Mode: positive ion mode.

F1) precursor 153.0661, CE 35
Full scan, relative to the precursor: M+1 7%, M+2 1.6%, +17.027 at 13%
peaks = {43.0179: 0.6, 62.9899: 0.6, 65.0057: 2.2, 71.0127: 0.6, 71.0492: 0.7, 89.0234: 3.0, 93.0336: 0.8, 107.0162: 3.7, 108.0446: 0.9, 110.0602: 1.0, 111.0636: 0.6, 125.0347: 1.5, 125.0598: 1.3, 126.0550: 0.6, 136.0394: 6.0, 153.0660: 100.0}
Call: C7H9N2O2+; most likely C7H8N2O2 as [M+H]+. No structure assigned. RT 126 s.

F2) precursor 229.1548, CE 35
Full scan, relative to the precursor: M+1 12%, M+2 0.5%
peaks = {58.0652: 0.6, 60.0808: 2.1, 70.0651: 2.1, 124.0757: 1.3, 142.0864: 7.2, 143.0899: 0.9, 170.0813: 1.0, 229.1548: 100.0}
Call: [M]+ of C11H21N2O3, probably Tmap, CC(C(=O)N1CCCC1C(=O)[O-])[N+](C)(C)C. Estimated probability 0.71. RT 127 s.
Annotated peaks: m/z 58.0652 C3H8N+; m/z 60.0808 C3H10N+ protonated trimethylamine; m/z 70.0651 C4H8N+ pyrrolinium (proline/pyrrolidine immonium); m/z 124.0757 C7H10NO+; m/z 142.0864 C7H12NO2+ loss of C4H9NO; m/z 170.0813 C8H12NO3+ loss of C3H9N; m/z 229.1548 precursor
Possible structures for C11H20N2O3 [M]+ (probability): Tmap, CC(C(=O)N1CCCC1C(=O)[O-])[N+](C)(C)C 0.71; not listed 0.29

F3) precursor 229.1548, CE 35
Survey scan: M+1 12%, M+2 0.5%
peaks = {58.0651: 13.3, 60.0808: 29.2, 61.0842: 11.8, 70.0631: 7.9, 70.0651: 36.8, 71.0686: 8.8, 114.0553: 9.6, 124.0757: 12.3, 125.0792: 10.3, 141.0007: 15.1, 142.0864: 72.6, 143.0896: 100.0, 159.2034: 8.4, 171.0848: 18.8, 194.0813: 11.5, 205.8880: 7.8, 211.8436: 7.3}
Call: Ion formula C11H21N2O3+; adduct and structure open. Some main peaks are unassigned, so the spectrum may be mixed. RT 127 s.

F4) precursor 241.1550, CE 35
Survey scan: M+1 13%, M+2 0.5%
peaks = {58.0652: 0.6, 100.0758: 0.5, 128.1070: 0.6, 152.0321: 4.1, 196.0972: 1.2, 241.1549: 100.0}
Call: Ion formula C12H21N2O3+; adduct and structure open. A better scan would help confirm this. RT 127 s.

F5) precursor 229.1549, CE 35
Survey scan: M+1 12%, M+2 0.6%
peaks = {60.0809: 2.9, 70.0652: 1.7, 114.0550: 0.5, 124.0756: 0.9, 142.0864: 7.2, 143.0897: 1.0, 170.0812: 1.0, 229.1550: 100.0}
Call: [M]+ of C11H21N2O3, probably Tmap, CC(C(=O)N1CCCC1C(=O)[O-])[N+](C)(C)C. Class: Carboxylic acids and derivatives. Estimated probability 0.70. RT 128 s.
Annotated peaks: m/z 60.0809 C3H10N+ protonated trimethylamine; m/z 70.0652 C4H8N+ pyrrolinium (proline/pyrrolidine immonium); m/z 114.0550 C5H8NO2+; m/z 124.0756 C7H10NO+; m/z 142.0864 C7H12NO2+ loss of C4H9NO; m/z 170.0812 C8H12NO3+ loss of C3H9N; m/z 229.1550 precursor
Possible structures for C11H20N2O3 [M]+ (probability): Tmap, CC(C(=O)N1CCCC1C(=O)[O-])[N+](C)(C)C 0.70; not listed 0.30

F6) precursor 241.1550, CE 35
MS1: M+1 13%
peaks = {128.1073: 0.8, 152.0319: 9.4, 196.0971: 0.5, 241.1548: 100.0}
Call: Ion formula C12H21N2O3+; adduct and structure open. A better scan would help confirm this. RT 128 s.

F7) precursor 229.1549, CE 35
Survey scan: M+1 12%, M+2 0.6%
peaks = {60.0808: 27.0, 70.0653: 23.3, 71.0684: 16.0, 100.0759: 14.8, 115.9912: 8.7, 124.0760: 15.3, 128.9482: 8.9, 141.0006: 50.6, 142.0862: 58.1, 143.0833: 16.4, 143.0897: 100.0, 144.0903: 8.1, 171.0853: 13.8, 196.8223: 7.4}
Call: Ion formula C11H21N2O3+; adduct and structure open. A better scan would help confirm this. Some main peaks are unassigned, so the spectrum may be mixed. RT 128 s.

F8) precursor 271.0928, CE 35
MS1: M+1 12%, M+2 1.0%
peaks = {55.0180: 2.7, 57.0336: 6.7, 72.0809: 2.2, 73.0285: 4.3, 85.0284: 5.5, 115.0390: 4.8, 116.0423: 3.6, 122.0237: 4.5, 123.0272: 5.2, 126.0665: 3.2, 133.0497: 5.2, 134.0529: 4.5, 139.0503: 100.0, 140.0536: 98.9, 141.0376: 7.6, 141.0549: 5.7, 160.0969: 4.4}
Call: C11H15N2O6+; most likely C11H14N2O6 as [M+H]+. No structure assigned. Estimated probability 0.76. RT 128 s.
Annotated peaks: m/z 57.0336 C3H5O+; m/z 73.0285 C3H5O2+; m/z 85.0284 C4H5O2+; m/z 115.0390 C5H7O3+; m/z 122.0237 C6H4NO2+; m/z 133.0497 C5H9O4+; m/z 139.0503 C6H7N2O2+

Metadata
Instrument: Thermo Orbitrap Exploris 480
Preparation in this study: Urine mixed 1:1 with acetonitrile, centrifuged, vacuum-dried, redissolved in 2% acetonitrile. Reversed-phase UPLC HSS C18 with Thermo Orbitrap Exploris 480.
Run type: pooled QC
This injection: sample source: Solvent Mixture; material: Urine; chromatography: Reversed phase; ACQUITY UPLC HSS C18 (100 x 2.1mm,1.8um)
Project: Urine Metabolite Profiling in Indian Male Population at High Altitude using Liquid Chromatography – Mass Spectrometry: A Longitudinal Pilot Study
